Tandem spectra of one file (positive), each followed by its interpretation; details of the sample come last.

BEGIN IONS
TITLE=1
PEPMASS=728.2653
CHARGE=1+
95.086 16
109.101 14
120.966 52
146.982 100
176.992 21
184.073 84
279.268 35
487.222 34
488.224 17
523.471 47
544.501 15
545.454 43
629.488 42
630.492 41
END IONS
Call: Fragments with one fitting formula: 109.101 C8H13+, 95.086 C7H11+. No confident formula. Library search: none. Retention 3215 s.

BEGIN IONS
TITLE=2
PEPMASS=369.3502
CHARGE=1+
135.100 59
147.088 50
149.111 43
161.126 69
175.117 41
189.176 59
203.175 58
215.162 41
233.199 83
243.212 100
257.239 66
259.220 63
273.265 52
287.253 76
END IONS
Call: The ion is C27H45+. This scan alone may not settle the call. Much of the strong signal is not assigned to this ion. Retention 2966 s.

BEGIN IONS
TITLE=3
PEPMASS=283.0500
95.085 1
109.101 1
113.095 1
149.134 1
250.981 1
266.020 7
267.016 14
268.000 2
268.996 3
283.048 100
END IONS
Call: No confident formula. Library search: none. Retention 3251 s.

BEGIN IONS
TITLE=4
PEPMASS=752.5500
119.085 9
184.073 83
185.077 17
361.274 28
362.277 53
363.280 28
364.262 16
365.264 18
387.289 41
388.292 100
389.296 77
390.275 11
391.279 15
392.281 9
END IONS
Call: Fragments with one fitting formula: 119.085 C9H11+. No confident formula. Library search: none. Retention 3270 s.

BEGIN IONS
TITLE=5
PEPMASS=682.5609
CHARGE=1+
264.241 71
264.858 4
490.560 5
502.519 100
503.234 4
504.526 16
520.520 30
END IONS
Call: Reads as inorganic or metal-containing ion. Retention 3035 s.

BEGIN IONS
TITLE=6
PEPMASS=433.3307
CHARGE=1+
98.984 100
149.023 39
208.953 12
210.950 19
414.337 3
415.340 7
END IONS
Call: Tentative composition C27H45O4+. Much of the strong signal is not assigned to this ion. Retention 2986 s.

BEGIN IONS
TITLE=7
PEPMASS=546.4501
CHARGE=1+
100.112 100 C6H14N+
106.048 3
109.102 4
121.101 3
123.080 5 C8H11O+
184.073 4
203.239 3
451.712 4
463.016 3
528.478 13
END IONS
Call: C34H60NO4+; most likely C34H59NO4 as [M+H]+. No structure assigned. Retention 3008 s.

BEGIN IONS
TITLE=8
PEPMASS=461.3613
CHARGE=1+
149.023 100 C8H5O3+
END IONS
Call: C29H49O4+; most likely C29H48O4 as [M+H]+. No structure assigned. Likely class: Benzene and substituted derivatives. Retention 3159 s.
Possible structures for C29H48O4 [M+H]+ (probability): 1-O-decyl 2-O-undecyl benzene-1,2-dicarboxylate, CCCCCCCCCCCOC(=O)c1ccccc1C(=O)OCCCCCCCCCC: 0.16 | 2-henicosoxycarbonylbenzoic acid, CCCCCCCCCCCCCCCCCCCCCOC(=O)c1ccccc1C(=O)O: 0.10 | 2-O-heptan-2-yl 1-O-tetradecyl benzene-1,2-dicarboxylate, CCCCCCCCCCCCCCOC(=O)c1ccccc1C(=O)OC(C)CCCCC: 0.03 | not listed: 0.71

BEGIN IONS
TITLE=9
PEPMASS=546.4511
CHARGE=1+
100.112 100 C6H14N+
123.080 4 C8H11O+
133.086 4
184.074 4
528.476 13
END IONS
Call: Tentative composition C34H60NO4+. Retention 2943 s.

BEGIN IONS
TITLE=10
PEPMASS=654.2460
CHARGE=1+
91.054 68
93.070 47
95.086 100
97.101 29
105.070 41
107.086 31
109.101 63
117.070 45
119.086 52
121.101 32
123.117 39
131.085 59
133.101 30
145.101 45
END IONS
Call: Fragments with one fitting formula: 145.101 C11H13+, 133.101 C10H13+, 131.085 C10H11+, 123.117 C9H15+, 121.101 C9H13+, 119.086 C9H11+, 117.070 C9H9+, 109.101 C8H13+, 107.086 C8H11+, 105.070 C8H9+, 97.101 C7H13+, 95.086 C7H11+, 93.070 C7H9+, 91.054 C7H7+. Ranked ion formulas (unconfirmed): C41H36NO7+ 0.23; C23H44NO20+ 0.16. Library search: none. Retention 2940 s.

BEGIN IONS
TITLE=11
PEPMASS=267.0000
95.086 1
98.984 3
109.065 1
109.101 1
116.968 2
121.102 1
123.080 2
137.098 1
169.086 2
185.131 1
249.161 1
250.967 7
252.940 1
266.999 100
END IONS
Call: Reads as inorganic or metal-containing ion. This scan alone may not settle the call. Retention 2914 s.

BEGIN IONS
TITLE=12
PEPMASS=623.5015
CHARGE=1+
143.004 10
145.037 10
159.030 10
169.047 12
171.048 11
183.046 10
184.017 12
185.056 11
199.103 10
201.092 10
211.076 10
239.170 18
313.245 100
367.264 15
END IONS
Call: The ion is C41H67O4+. This scan alone may not settle the call. Much of the strong signal is not assigned to this ion. Retention 3077 s.

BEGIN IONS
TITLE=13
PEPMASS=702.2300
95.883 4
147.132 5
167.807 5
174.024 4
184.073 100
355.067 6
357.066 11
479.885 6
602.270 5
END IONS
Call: Ranked ion formulas (unconfirmed): C39H37NNaO10+ 0.16. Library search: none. Retention 3217 s.

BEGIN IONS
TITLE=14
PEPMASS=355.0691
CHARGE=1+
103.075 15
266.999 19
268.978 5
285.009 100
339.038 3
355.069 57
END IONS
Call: Reads as siloxane background ion. Retention 2912 s.

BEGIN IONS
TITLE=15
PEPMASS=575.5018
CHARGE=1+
93.070 18 C7H9+
95.086 100 C7H11+
97.101 22 C7H13+
107.086 16 C8H11+
109.101 65 C8H13+
121.101 22 C9H13+
123.117 41 C9H15+
133.101 14 C10H13+
135.117 16 C10H15+
137.132 20 C10H17+
161.132 12 C12H17+
239.237 16 C16H31O+
263.237 20 C18H31O+
575.503 98 C37H67O4+ (precursor)
END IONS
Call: Tentative composition C37H67O4+. Retention 3153 s.

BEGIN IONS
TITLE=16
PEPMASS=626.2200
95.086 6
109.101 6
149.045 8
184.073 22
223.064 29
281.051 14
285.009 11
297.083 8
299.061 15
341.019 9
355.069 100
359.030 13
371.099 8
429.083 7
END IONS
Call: Fragments with one fitting formula: 109.101 C8H13+, 95.086 C7H11+. No confident formula. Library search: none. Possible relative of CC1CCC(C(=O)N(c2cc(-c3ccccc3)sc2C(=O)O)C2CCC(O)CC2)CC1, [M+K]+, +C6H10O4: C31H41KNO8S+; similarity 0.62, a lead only. Retention 2939 s.

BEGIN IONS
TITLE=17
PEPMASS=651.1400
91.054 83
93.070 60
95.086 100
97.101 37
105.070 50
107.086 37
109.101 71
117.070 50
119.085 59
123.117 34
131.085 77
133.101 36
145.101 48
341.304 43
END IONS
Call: Fragments with one fitting formula: 145.101 C11H13+, 133.101 C10H13+, 131.085 C10H11+, 123.117 C9H15+, 119.085 C9H11+, 117.070 C9H9+, 109.101 C8H13+, 107.086 C8H11+, 105.070 C8H9+, 97.101 C7H13+, 95.086 C7H11+, 93.070 C7H9+, 91.054 C7H7+. No confident formula. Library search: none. Retention 2853 s.

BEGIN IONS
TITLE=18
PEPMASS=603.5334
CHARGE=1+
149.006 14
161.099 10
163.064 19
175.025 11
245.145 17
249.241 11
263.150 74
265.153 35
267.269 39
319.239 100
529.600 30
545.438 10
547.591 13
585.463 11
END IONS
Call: Tentative composition C39H71O4+. Retention 2925 s.

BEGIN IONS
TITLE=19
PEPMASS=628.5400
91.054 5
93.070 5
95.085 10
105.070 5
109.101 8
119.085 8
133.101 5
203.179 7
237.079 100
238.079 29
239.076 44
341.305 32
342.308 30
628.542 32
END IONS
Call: Fragments with one fitting formula: 133.101 C10H13+, 119.085 C9H11+, 109.101 C8H13+, 105.070 C8H9+, 95.085 C7H11+, 91.054 C7H7+. No confident formula. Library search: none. Retention 3002 s.

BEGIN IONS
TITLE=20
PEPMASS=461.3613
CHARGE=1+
100.112 4
149.023 100 C8H5O3+
167.034 3
184.072 8
387.173 3
END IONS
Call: C29H49O4+; most likely C29H48O4 as [M+H]+. No structure assigned. Likely class: Benzene and substituted derivatives. Retention 2991 s.
Possible structures for C29H48O4 [M+H]+ (probability): 1-O-decyl 2-O-undecyl benzene-1,2-dicarboxylate, CCCCCCCCCCCOC(=O)c1ccccc1C(=O)OCCCCCCCCCC: 0.16 | 2-henicosoxycarbonylbenzoic acid, CCCCCCCCCCCCCCCCCCCCCOC(=O)c1ccccc1C(=O)O: 0.10 | 2-O-heptan-2-yl 1-O-tetradecyl benzene-1,2-dicarboxylate, CCCCCCCCCCCCCCOC(=O)c1ccccc1C(=O)OC(C)CCCCC: 0.03 | not listed: 0.71

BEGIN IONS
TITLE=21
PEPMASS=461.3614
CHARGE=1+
101.139 3
149.023 100 C8H5O3+
382.952 3
387.170 3
END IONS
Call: Tentative composition C29H49O4+. Retention 3071 s.
Possible structures for C29H48O4 [M+H]+ (probability): 1-O-decyl 2-O-undecyl benzene-1,2-dicarboxylate, CCCCCCCCCCCOC(=O)c1ccccc1C(=O)OCCCCCCCCCC: 0.16 | 1-O-decyl 2-O-(9-methyldecyl) benzene-1,2-dicarboxylate, CCCCCCCCCCOC(=O)c1ccccc1C(=O)OCCCCCCCCC(C)C: 0.06 | 1-O-hexadecyl 2-O-(3-methylbutyl) benzene-1,2-dicarboxylate, CCCCCCCCCCCCCCCCOC(=O)c1ccccc1C(=O)OCCC(C)C: 0.05 | 2-O-(8-methylnonyl) 1-O-undecyl benzene-1,2-dicarboxylate, CCCCCCCCCCCOC(=O)c1ccccc1C(=O)OCCCCCCCC(C)C: 0.04 | 2-O-hexan-3-yl 1-O-pentadecyl benzene-1,2-dicarboxylate, CCCCCCCCCCCCCCCOC(=O)c1ccccc1C(=O)OC(CC)CCC: 0.04 | not listed: 0.65

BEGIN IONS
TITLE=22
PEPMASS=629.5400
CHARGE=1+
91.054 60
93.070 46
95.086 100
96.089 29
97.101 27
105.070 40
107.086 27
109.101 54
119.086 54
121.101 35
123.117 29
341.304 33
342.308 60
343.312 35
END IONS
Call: Tentative composition C41H71O4+. Retention 2896 s.

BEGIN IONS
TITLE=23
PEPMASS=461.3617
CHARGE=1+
149.023 100 C8H5O3+
END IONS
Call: Tentative composition C29H49O4+. Likely class: Benzene and substituted derivatives. Retention 3223 s.
Possible structures for C29H48O4 [M+H]+ (probability): 1-O-decyl 2-O-undecyl benzene-1,2-dicarboxylate, CCCCCCCCCCCOC(=O)c1ccccc1C(=O)OCCCCCCCCCC: 0.22 | 1-O-decyl 2-O-(9-methyldecyl) benzene-1,2-dicarboxylate, CCCCCCCCCCOC(=O)c1ccccc1C(=O)OCCCCCCCCC(C)C: 0.06 | 2-O-(8-methylnonyl) 1-O-undecyl benzene-1,2-dicarboxylate, CCCCCCCCCCCOC(=O)c1ccccc1C(=O)OCCCCCCCC(C)C: 0.04 | CCCCCCCCCCCCCCOC(=O)c1ccccc1C(=O)OC(C)CCC(C)C: 0.04 | 1-O-butyl 2-O-heptadecyl benzene-1,2-dicarboxylate, CCCCCCCCCCCCCCCCCOC(=O)c1ccccc1C(=O)OCCCC: 0.03 | not listed: 0.61

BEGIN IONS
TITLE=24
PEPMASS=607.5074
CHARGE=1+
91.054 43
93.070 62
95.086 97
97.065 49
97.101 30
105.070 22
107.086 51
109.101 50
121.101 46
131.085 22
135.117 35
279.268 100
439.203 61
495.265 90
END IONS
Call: Fragments with one fitting formula: 135.117 C10H15+, 131.085 C10H11+, 121.101 C9H13+, 109.101 C8H13+, 107.086 C8H11+, 105.070 C8H9+, 97.101 C7H13+, 97.065 C6H9O+, 95.086 C7H11+, 93.070 C7H9+, 91.054 C7H7+. No confident formula. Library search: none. Retention 3203 s.

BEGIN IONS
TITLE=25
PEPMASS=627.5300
91.054 9 C7H7+
95.086 19 C7H11+
97.101 7 C7H13+
105.070 9 C8H9+
109.101 12 C8H13+
119.085 13 C9H11+
121.101 7 C9H13+
133.101 11 C10H13+
203.179 14 C15H23+
237.079 100
238.080 51
341.305 83 C21H41O3+
395.315 6 C24H43O4+
627.535 47 C41H71O4+ (precursor)
END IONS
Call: Tentative composition C41H71O4+. Retention 3005 s.

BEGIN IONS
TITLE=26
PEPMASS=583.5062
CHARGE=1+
91.054 13 C7H7+
93.070 27 C7H9+
95.086 43 C7H11+
97.065 19 C6H9O+
97.101 19 C7H13+
105.070 14 C8H9+
107.086 22 C8H11+
109.101 21 C8H13+
119.085 15 C9H11+
121.101 30 C9H13+
135.117 19 C10H15+
279.268 100 C19H35O+
285.221 15 C20H29O+
583.507 43 C39H67O3+ (precursor)
END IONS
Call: Tentative composition C39H67O3+. Retention 3265 s.

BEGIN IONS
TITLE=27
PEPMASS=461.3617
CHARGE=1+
149.023 100 C8H5O3+
END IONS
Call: Tentative composition C29H49O4+. Likely class: Benzene and substituted derivatives. Retention 2926 s.
Possible structures for C29H48O4 [M+H]+ (probability): 1-O-decyl 2-O-undecyl benzene-1,2-dicarboxylate, CCCCCCCCCCCOC(=O)c1ccccc1C(=O)OCCCCCCCCCC: 0.13 | 1-O-decyl 2-O-(9-methyldecyl) benzene-1,2-dicarboxylate, CCCCCCCCCCOC(=O)c1ccccc1C(=O)OCCCCCCCCC(C)C: 0.06 | CCCCCCCCCCCCCCOC(=O)c1ccccc1C(=O)OC(C)CCC(C)C: 0.04 | 2-O-(8-methylnonyl) 1-O-undecyl benzene-1,2-dicarboxylate, CCCCCCCCCCCOC(=O)c1ccccc1C(=O)OCCCCCCCC(C)C: 0.04 | 1-O-butyl 2-O-heptadecyl benzene-1,2-dicarboxylate, CCCCCCCCCCCCCCCCCOC(=O)c1ccccc1C(=O)OCCCC: 0.03 | not listed: 0.70

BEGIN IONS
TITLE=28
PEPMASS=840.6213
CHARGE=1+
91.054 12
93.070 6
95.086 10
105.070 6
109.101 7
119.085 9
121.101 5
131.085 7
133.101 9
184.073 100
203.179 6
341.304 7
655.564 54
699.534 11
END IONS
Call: Fragments with one fitting formula: 133.101 C10H13+, 131.085 C10H11+, 121.101 C9H13+, 119.085 C9H11+, 109.101 C8H13+, 105.070 C8H9+, 95.086 C7H11+, 93.070 C7H9+, 91.054 C7H7+. No confident formula. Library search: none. Retention 3085 s.

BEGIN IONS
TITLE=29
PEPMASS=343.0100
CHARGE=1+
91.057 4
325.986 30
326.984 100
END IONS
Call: Reads as inorganic or metal-containing ion. Retention 2881 s.

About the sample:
Organism: Mus musculus
Mass spectrometer: LTQ Orbitrap Velos
This injection: time: 4 days; method: lipidomics LC-MS/MS positive mode, LTQ Orbitrap Velos; material: lung
Dataset: Mouse lung lipidome response to a wild type infectious clone of H7N9 Influenza virus and mutants
MassIVE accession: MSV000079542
